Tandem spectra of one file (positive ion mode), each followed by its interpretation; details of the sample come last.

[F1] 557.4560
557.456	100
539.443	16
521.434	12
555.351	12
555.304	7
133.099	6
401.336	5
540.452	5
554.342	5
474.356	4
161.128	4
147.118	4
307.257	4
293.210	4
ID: Ion formula C36H61O4+; adduct and structure open. Elutes at 345 s.

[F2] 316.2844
316.284	100 [precursor]
106.086	98 [C4H12NO2+]
88.075	32 [C4H10NO+]
255.233	20
298.274	6 [C18H36NO2+ (loss of H2O)]
107.089	5
256.233	5
ID: Likely N,N-bis(2-hydroxyethyl)tetradecanamide, CCCCCCCCCCCCCC(=O)N(CCO)CCO or a close isomer (C18H37NO3, [M+H]+). Class: Fatty Acyls. Elutes at 347 s.
Possible structures for C18H37NO3 [M+H]+ (probability): 0.73 N,N-bis(2-hydroxyethyl)tetradecanamide, CCCCCCCCCCCCCC(=O)N(CCO)CCO | 0.27 not listed

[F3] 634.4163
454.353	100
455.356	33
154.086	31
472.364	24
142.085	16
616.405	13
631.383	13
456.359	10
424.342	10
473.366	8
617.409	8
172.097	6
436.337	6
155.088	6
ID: Precursor loses H2O to 616.405, C6H10O5 to 472.364, C6H12O6 to 454.353. Fragments with one fitting formula: 154.086 C8H12NO2+. No formula scored well. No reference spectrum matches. Elutes at 350 s.

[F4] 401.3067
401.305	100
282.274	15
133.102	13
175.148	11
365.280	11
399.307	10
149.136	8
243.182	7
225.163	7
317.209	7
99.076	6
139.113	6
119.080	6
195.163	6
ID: Ion formula probably C26H41O3+. A better scan would help confirm this. Elutes at 347 s.

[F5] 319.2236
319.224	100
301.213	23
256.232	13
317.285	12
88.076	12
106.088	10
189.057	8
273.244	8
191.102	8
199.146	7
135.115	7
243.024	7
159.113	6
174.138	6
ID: Ion formula probably C18H32NaO3+. A better scan would help confirm this. Elutes at 345 s.

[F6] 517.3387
184.073	100 [C5H15NO4P+]
104.106	27 [C5H14NO+]
263.240	23
499.329	16 [C26H48N2O5P+ (loss of H2O)]
502.330	12
124.999	10 [C2H6O4P+]
329.231	9
515.302	8
514.305	8
515.371	7
387.237	6
307.263	6 [C20H35O2+]
357.227	6
187.127	5
ID: A weak lead: SM 21:3;O2, C26H49N2O6P, [M+H]+. Elutes at 351 s.

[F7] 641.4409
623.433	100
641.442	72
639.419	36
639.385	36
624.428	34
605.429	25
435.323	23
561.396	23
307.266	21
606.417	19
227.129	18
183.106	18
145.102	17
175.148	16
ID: No formula scored well. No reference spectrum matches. Elutes at 348 s.

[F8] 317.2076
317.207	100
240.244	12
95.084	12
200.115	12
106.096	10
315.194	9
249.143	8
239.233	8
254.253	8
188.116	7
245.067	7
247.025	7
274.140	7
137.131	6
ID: Ion formula probably C18H30NaO3+. A better scan would help confirm this. Elutes at 352 s.

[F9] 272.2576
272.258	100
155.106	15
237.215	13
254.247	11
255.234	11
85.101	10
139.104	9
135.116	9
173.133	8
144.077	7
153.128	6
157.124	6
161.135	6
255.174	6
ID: Ion formula probably C16H34NO2+. Elutes at 353 s.

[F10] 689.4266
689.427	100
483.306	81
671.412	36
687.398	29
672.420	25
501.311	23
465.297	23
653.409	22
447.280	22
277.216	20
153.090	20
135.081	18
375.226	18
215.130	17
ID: Ion formula probably C39H61O10+. A better scan would help confirm this. Elutes at 348 s.

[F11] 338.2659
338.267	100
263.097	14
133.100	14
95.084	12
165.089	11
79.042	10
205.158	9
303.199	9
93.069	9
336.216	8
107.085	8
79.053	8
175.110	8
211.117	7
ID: Ion formula C18H37NNaO3+; adduct and structure open. Another ion of the same compound would help confirm this. Elutes at 347 s.

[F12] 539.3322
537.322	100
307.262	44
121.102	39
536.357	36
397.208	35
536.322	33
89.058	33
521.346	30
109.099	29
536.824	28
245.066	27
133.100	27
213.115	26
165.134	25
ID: Ion formula probably C31H48NaO6+. A better scan would help confirm this. Elutes at 348 s.

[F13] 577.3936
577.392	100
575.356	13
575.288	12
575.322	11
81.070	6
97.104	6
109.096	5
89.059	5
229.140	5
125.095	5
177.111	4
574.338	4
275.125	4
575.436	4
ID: Fragments with one fitting formula: 125.095 C8H13O+, 89.059 C4H9O2+. No formula scored well. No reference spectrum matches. Elutes at 344 s.

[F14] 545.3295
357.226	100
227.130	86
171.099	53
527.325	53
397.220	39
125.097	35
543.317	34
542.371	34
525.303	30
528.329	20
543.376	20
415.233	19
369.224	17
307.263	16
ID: Ion formula probably C28H49O10+. A better scan would help confirm this. Elutes at 354 s.

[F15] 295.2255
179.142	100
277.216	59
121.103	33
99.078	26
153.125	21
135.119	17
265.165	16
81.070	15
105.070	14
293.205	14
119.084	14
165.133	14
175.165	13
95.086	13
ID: Ion formula probably C18H31O3+. Elutes at 352 s.
